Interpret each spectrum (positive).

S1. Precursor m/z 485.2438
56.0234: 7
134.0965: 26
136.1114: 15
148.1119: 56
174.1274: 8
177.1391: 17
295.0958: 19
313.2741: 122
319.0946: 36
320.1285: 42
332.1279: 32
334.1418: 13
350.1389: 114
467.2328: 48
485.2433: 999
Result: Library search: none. No confident formula. Mass differences fit H2O to 467.2328. Low-mass fragments fit 174.1274 C12H16N+, 148.1119 C10H14N+, 134.0965 C9H12N+. RT 6.2 min.

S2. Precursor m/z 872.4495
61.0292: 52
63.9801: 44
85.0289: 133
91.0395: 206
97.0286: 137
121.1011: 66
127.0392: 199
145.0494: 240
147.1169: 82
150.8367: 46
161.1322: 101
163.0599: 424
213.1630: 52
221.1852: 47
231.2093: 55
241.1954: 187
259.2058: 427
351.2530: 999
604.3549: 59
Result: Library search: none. No confident formula. Low-mass fragments fit 161.1322 C12H17+, 147.1169 C11H15+, 127.0392 C6H7O3+, 121.1011 C9H13+, 97.0286 C5H5O2+, 91.0395 C3H7O3+, 85.0289 C4H5O2+. RT 6.2 min.

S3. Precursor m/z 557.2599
57.0342: 40 <C3H5O+>
67.0550: 46 <C5H7+>
97.1015: 55 <C7H13+>
107.0859: 48 <C8H11+>
109.1015: 73 <C8H13+>
125.0962: 79 <C8H13O+>
135.0803: 43 <C9H11O+>
137.0961: 51 <C9H13O+>
147.0802: 33
159.0804: 247 <C11H11O+>
163.0751: 33
171.1012: 33
189.1119: 84 <C9H17O4+>
215.1430: 51 <C15H19O+>
227.1274: 41 <C12H19O4+>
233.1543: 170 <C15H21O2+>
253.1590: 46 <C18H21O+>
271.1690: 184 <C18H23O2+>
289.1799: 611 <C18H25O3+>
363.2161: 999 <C21H31O5+>
Result: Ion C27H41O12+, likely [M+H]+ of C27H40O12; structure open. Estimated probability 0.90. RT 6.2 min.

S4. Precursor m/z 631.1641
54.0846: 34
59.0080: 38
62.9837: 37 <C2NaO+>
73.0940: 39
143.0378: 46
258.1223: 44
323.0522: 441 <C16H12NaO6+>
331.0992: 327 <C12H20NaO9+>
336.9632: 102
336.9988: 100
353.2679: 99
371.2790: 89
631.1630: 999 <C28H32NaO15+ (precursor)>
Result: [M+Na]+ of C28H32O15; a weak lead is Diosmin, COc1ccc(-c2cc(=O)c3c(O)cc(OC4OC(COC5OC(C)C(O)C(O)C5O)C(O)C(O)C4O)cc3o2)cc1O or something close to it. Estimated probability 0.57. RT 6.2 min.
Chance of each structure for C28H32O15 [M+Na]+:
  Diosmin, COc1ccc(-c2cc(=O)c3c(O)cc(OC4OC(COC5OC(C)C(O)C(O)C5O)C(O)C(O)C4O)cc3o2)cc1O, p=0.33
  COc1ccc(-c2oc3cc(OC4OC(CO)C(O)C(O)C4OC4OC(C)C(O)C(O)C4O)cc(O)c3c(=O)c2O)cc1, p=0.05
  Hispidulin 7-O-neohesperidoside, COc1c(OC2OC(COC3OC(C)C(O)C(O)C3O)C(O)C(O)C2O)cc2oc(-c3ccc(O)cc3)cc(=O)c2c1O, p=0.03
  COc1ccc(-c2cc(=O)c3c(O)cc(OC4OCC(O)(COC5OC(C)C(O)C(O)C5O)C(O)C4O)cc3o2)cc1O, p=0.03
  COc1cc(O)c2c(=O)c(OC3OC(COC4OC(C)C(O)C(O)C4O)C(O)C(O)C3O)c(-c3ccccc3O)oc2c1, p=0.03
  other, p=0.53

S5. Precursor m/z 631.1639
56.8957: 42
58.0563: 45
103.9259: 49
265.1120: 65
304.7418: 58
323.0531: 354 <C16H12NaO6+>
331.0995: 448 <C12H20NaO9+>
336.8682: 64
336.9044: 116
336.9393: 59
375.0239: 50
485.1037: 55
631.1640: 999 <C28H32NaO15+ (precursor)>
Result: [M+Na]+ of C28H32O15; a weak lead is Diosmin, COc1ccc(-c2cc(=O)c3c(O)cc(OC4OC(COC5OC(C)C(O)C(O)C5O)C(O)C(O)C4O)cc3o2)cc1O or something close to it. A better scan would help confirm this. Estimated probability 0.53. RT 6.3 min.
Chance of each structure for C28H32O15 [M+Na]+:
  Diosmin, COc1ccc(-c2cc(=O)c3c(O)cc(OC4OC(COC5OC(C)C(O)C(O)C5O)C(O)C(O)C4O)cc3o2)cc1O, p=0.53
  COc1ccc(-c2oc3cc(OC4OC(CO)C(O)C(O)C4OC4OC(C)C(O)C(O)C4O)cc(O)c3c(=O)c2O)cc1, p=0.06
  Hispidulin 7-O-neohesperidoside, COc1c(OC2OC(COC3OC(C)C(O)C(O)C3O)C(O)C(O)C2O)cc2oc(-c3ccc(O)cc3)cc(=O)c2c1O, p=0.05
  COc1ccc(-c2cc(=O)c3c(O)cc(OC4OCC(O)(COC5OC(C)C(O)C(O)C5O)C(O)C4O)cc3o2)cc1O, p=0.03
  COc1ccc(-c2cc(=O)c3c(O)cc(OC4OC(COC5CC(O)C(O)C(CO)O5)C(O)C(O)C4O)cc3o2)cc1O, p=0.03
  other, p=0.30

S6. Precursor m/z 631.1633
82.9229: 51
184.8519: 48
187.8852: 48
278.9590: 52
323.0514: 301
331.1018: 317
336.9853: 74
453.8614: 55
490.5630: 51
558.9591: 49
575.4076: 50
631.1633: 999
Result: [M+Na]+ of C28H32O15; a weak lead is Diosmin, COc1ccc(-c2cc(=O)c3c(O)cc(OC4OC(COC5OC(C)C(O)C(O)C5O)C(O)C(O)C4O)cc3o2)cc1O or something close to it. RT 6.3 min.

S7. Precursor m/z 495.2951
81.0704: 160 <C6H9+>
85.0288: 197 <C4H5O2+>
91.0395: 172 <C3H7O3+>
93.0701: 126 <C7H9+>
95.0860: 132 <C7H11+>
121.1012: 170 <C9H13+>
131.0854: 164 <C10H11+>
133.1011: 127 <C10H13+>
135.1171: 174 <C10H15+>
145.1015: 168 <C11H13+>
147.1168: 196 <C11H15+>
159.1171: 121 <C12H15+>
173.1328: 173 <C13H17+>
259.2058: 170 <C18H27O+>
313.2160: 133 <C21H29O2+>
325.2159: 169
333.2424: 216 <C21H33O3+>
349.2170: 171 <C24H29O2+>
367.2259: 307 <C24H31O3+>
375.2510: 183
385.2372: 185 <C24H33O4+>
403.2466: 121 <C24H35O5+ (C3H8O3 lost)>
417.2619: 174
429.2661: 194
441.2632: 538 <C27H37O5+ (3 H2O lost)>
459.2747: 318 <C27H39O6+ (2 H2O lost)>
477.2856: 458 <C27H41O7+ (H2O lost)>
495.2956: 999 <C27H43O8+ (precursor)>
Result: Tentative composition C27H43O8+. Estimated probability 0.81. RT 6.4 min.

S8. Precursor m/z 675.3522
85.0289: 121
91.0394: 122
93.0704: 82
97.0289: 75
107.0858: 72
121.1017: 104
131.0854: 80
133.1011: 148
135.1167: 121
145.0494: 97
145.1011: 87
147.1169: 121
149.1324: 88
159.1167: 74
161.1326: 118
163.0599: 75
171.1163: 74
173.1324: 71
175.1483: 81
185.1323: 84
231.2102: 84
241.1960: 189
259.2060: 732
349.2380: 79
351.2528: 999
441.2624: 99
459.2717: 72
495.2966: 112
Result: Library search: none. Tentative formulas, best first: C40H51O9+ (score 0.65, explains 100%). If right, neutral C40H50O9, [M+H]+. If C40H51O9+: fragment formulas: 495.2966 C27H43O8+, 441.2624 C27H37O5+, 351.2528 C21H35O4+, 349.2380 C21H33O4+, 259.2060 C18H27O+, 241.1960 C18H25+, 231.2102 C17H27+, 185.1323 C14H17+, 175.1483 C13H19+, 173.1324 C13H17+, 171.1163 C13H15+, 163.0599 C6H11O5+, 161.1326 C12H17+, 159.1167 C12H15+, 149.1324 C11H17+, 147.1169 C11H15+, 145.1011 C11H13+, 145.0494 C6H9O4+, 135.1167 C10H15+, 133.1011 C10H13+, 131.0854 C10H11+, 121.1017 C9H13+, 107.0858 C8H11+, 97.0289 C5H5O2+, 93.0704 C7H9+, 91.0394 C3H7O3+, 85.0289 C4H5O2+. RT 6.4 min.

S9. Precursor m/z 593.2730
95.0859: 33
119.0861: 56 <C9H11+>
121.1013: 62 <C9H13+>
133.1011: 49 <C10H13+>
135.1166: 50 <C10H15+>
145.1015: 33
147.1167: 67 <C11H15+>
149.1322: 45 <C11H17+>
155.0107: 106 <C3H8O5P+>
159.1168: 47 <C12H15+>
161.1324: 100 <C12H17+>
173.1330: 47 <C13H17+>
175.1482: 62 <C13H19+>
185.1323: 37
199.1479: 32
215.1791: 34
217.1946: 44 <C16H25+>
231.2100: 37
241.1953: 343 <C18H25+>
259.2054: 264 <C18H27O+>
261.0368: 60 <C6H14O9P+>
275.1999: 38
315.2323: 97 <C21H31O2+>
317.0629: 38
333.2423: 999 <C21H33O3+>
335.0725: 58
413.2086: 73 <C21H34O6P+>
575.2565: 39
Result: Probably LPI 18:4, C27H45O12P, as [M+H]+. Estimated probability 0.83. RT 6.4 min.

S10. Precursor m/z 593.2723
81.0704: 49 <C6H9+>
98.9847: 71 <H4O4P+>
119.0857: 38
121.1015: 45 <C9H13+>
129.0547: 49 <C6H9O3+>
131.0857: 49 <C10H11+>
133.1014: 36
135.1167: 55 <C10H15+>
145.1013: 56 <C11H13+>
147.1167: 45 <C11H15+>
155.0105: 122 <C3H8O5P+>
159.1172: 38
161.1326: 115 <C12H17+>
173.0211: 48 <C3H10O6P+>
173.1328: 54 <C13H17+>
175.1481: 101 <C13H19+>
215.1797: 34
217.1946: 64 <C16H25+>
241.1948: 436 <C18H25+>
243.2111: 38
259.2056: 359 <C18H27O+>
261.0370: 57 <C6H14O9P+>
315.2313: 126 <C21H31O2+>
317.0639: 58 <C9H18O10P+>
333.2422: 999 <C21H33O3+>
335.0731: 57 <C9H20O11P+>
413.2086: 59 <C21H34O6P+>
575.2604: 54 <C27H44O11P+ (H2O lost)>
Result: Probably LPI 18:4, C27H45O12P, as [M+H]+. Estimated probability 0.83. RT 6.4 min.

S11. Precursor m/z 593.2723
81.0704: 32
98.9847: 43 <H4O4P+>
107.0858: 43 <C8H11+>
119.0861: 48 <C9H11+>
121.1013: 47 <C9H13+>
129.0547: 31
131.0855: 45 <C10H11+>
133.1012: 37
135.1168: 42 <C10H15+>
145.1009: 41 <C11H13+>
147.1166: 60 <C11H15+>
149.1327: 35
155.0102: 92 <C3H8O5P+>
159.1168: 51 <C12H15+>
161.1322: 88 <C12H17+>
163.1482: 34
173.0206: 52 <C3H10O6P+>
173.1327: 74 <C13H17+>
175.1478: 88 <C13H19+>
217.1953: 55 <C16H25+>
241.1951: 373 <C18H25+>
259.2058: 281 <C18H27O+>
261.0370: 46 <C6H14O9P+>
315.2307: 97
317.0634: 48 <C9H18O10P+>
333.2423: 999 <C21H33O3+>
335.0748: 77 <C9H20O11P+>
Result: Probably LPI 18:4, C27H45O12P, as [M+H]+. Estimated probability 0.83. RT 6.5 min.

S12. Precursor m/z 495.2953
85.0289: 200 <C4H5O2+>
95.0861: 137 <C7H11+>
97.0287: 123 <C5H5O2+>
107.0859: 158 <C8H11+>
121.1013: 147 <C9H13+>
131.0857: 216 <C10H11+>
145.1007: 137 <C11H13+>
159.1164: 209 <C12H15+>
171.1176: 146 <C13H15+>
259.2051: 231 <C18H27O+>
271.2066: 119 <C19H27O+>
313.2166: 184 <C21H29O2+>
333.2432: 168 <C21H33O3+>
336.9715: 158
337.0047: 138
343.2285: 150
349.2158: 135 <C24H29O2+>
363.2530: 142 <C22H35O4+>
367.2261: 362 <C24H31O3+>
375.2507: 207
385.2380: 119 <C24H33O4+>
403.2498: 158
417.2637: 196 <C25H37O5+ (C2H6O3 lost)>
429.2632: 144 <C26H37O5+ (CH6O3 lost)>
441.2643: 546 <C27H37O5+ (3 H2O lost)>
459.2740: 304 <C27H39O6+ (2 H2O lost)>
477.2841: 442 <C27H41O7+ (H2O lost)>
495.2960: 999 <C27H43O8+ (precursor)>
Result: Tentative composition C27H43O8+. Estimated probability 0.81. RT 6.5 min.

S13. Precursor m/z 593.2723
98.9845: 58 <H4O4P+>
119.0856: 40 <C9H11+>
121.1013: 42 <C9H13+>
131.0857: 42 <C10H11+>
133.1012: 56 <C10H13+>
135.1168: 46 <C10H15+>
145.1011: 40
147.1166: 59 <C11H15+>
155.0106: 129 <C3H8O5P+>
159.1167: 50 <C12H15+>
161.1327: 114 <C12H17+>
163.1484: 49 <C12H19+>
173.0203: 46 <C3H10O6P+>
173.1326: 57 <C13H17+>
175.1482: 93 <C13H19+>
185.1325: 54 <C14H17+>
217.1948: 80 <C16H25+>
231.2107: 40
241.1948: 400 <C18H25+>
243.2105: 40 <C18H27+>
259.2057: 317 <C18H27O+>
261.0365: 79 <C6H14O9P+>
315.2331: 125 <C21H31O2+>
317.0632: 57 <C9H18O10P+>
333.2420: 999 <C21H33O3+>
335.0728: 79 <C9H20O11P+>
413.2083: 61 <C21H34O6P+>
575.2593: 54
Result: Probably LPI 18:4, C27H45O12P, as [M+H]+. Estimated probability 0.83. RT 6.5 min.

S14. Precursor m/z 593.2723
82.9172: 42
82.9307: 38
96.0431: 45
98.9843: 64 <H4O4P+>
105.0703: 42 <C8H9+>
119.0859: 54 <C9H11+>
121.1018: 44 <C9H13+>
145.1011: 54 <C11H13+>
147.1172: 60 <C11H15+>
149.1322: 49 <C11H17+>
155.0098: 105 <C3H8O5P+>
161.1326: 64 <C12H17+>
164.9409: 43
173.0212: 56 <C3H10O6P+>
175.1487: 103 <C13H19+>
185.1323: 45 <C14H17+>
217.1945: 95 <C16H25+>
241.1943: 306 <C18H25+>
259.2053: 271 <C18H27O+>
275.2004: 66 <C18H27O2+>
281.9392: 39
315.2337: 97
333.2422: 999 <C21H33O3+>
335.0730: 74 <C9H20O11P+>
336.9446: 47
336.9794: 83
337.0145: 68
Result: Probably LPI 18:4, C27H45O12P, as [M+H]+. Estimated probability 0.81. RT 6.5 min.

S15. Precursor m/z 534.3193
86.0970: 65 <C5H12N+>
98.1350: 30
104.1073: 659 <C5H14NO+>
162.0289: 31
165.0341: 33
169.9363: 30
184.0733: 999 <C5H15NO4P+>
262.2527: 68 <C18H32N+>
336.8734: 35
336.9706: 71
337.0048: 49
498.2997: 67 <C26H45NO6P+ (2 H2O lost)>
516.3087: 425 <C26H47NO7P+ (H2O lost)>
Result: Probably PC 18:2, C26H48NO8P, as [M+H]+. Estimated probability 0.86. RT 6.5 min.

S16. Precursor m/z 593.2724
81.0706: 47 <C6H9+>
98.9848: 81 <H4O4P+>
121.1011: 66 <C9H13+>
129.0538: 50 <C6H9O3+>
131.0856: 49 <C10H11+>
135.1171: 47 <C10H15+>
145.1017: 48 <C11H13+>
147.1169: 104 <C11H15+>
155.0107: 138 <C3H8O5P+>
159.1168: 96 <C12H15+>
161.1323: 102 <C12H17+>
163.1486: 45 <C12H19+>
173.0212: 66 <C3H10O6P+>
173.1324: 68 <C13H17+>
175.1484: 94 <C13H19+>
206.1170: 47
217.1963: 59
231.2120: 45
241.1949: 426 <C18H25+>
259.2054: 338 <C18H27O+>
315.2317: 99 <C21H31O2+>
317.0627: 94 <C9H18O10P+>
333.2421: 999 <C21H33O3+>
335.0737: 111 <C9H20O11P+>
336.9636: 82
336.9995: 77
413.2068: 60
575.2604: 88 <C27H44O11P+ (H2O lost)>
Result: Probably LPI 18:4, C27H45O12P, as [M+H]+. Estimated probability 0.82. RT 6.5 min.

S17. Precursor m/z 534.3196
86.0970: 57 <C5H12N+>
104.1074: 649 <C5H14NO+>
184.0733: 999 <C5H15NO4P+>
498.2977: 75 <C26H45NO6P+ (2 H2O lost)>
516.3085: 321 <C26H47NO7P+ (H2O lost)>
Result: Probably PC 18:2, C26H48NO8P, as [M+H]+. Estimated probability 0.88. RT 6.6 min.

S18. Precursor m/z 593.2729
107.0865: 44 <C8H11+>
119.0856: 54 <C9H11+>
133.1017: 43 <C10H13+>
135.1172: 44 <C10H15+>
145.1011: 42 <C11H13+>
147.1171: 76 <C11H15+>
149.1325: 53 <C11H17+>
155.0099: 114 <C3H8O5P+>
161.1326: 98 <C12H17+>
173.0209: 84 <C3H10O6P+>
173.1320: 71 <C13H17+>
175.1483: 107 <C13H19+>
199.1481: 54 <C15H19+>
213.1656: 37
215.1793: 60 <C16H23+>
217.1952: 51 <C16H25+>
241.1952: 407 <C18H25+>
243.2106: 48 <C18H27+>
259.2050: 311 <C18H27O+>
261.0370: 56 <C6H14O9P+>
275.2011: 61 <C18H27O2+>
315.2319: 137 <C21H31O2+>
333.2422: 999 <C21H33O3+>
335.0734: 122 <C9H20O11P+>
392.1850: 41
512.1418: 38
575.2601: 65 <C27H44O11P+ (H2O lost)>
593.2697: 43 <C27H46O12P+ (precursor)>
Result: Probably LPI 18:4, C27H45O12P, as [M+H]+. Estimated probability 0.82. RT 6.6 min.

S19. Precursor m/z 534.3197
86.0968: 56 <C5H12N+>
104.1074: 798 <C5H14NO+>
184.0734: 999 <C5H15NO4P+>
498.2951: 58
516.3089: 400 <C26H47NO7P+ (H2O lost)>
Result: Probably PC 18:2, C26H48NO8P, as [M+H]+. Estimated probability 0.88. RT 6.6 min.

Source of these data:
Source: Baptisia
Instrument: Orbitrap Fusion
Study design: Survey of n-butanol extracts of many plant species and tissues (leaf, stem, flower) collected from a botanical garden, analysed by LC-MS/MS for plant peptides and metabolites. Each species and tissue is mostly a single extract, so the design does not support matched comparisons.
Setting: botanical garden, adult live plants
Project: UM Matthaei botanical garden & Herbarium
Tags: Plant peptides
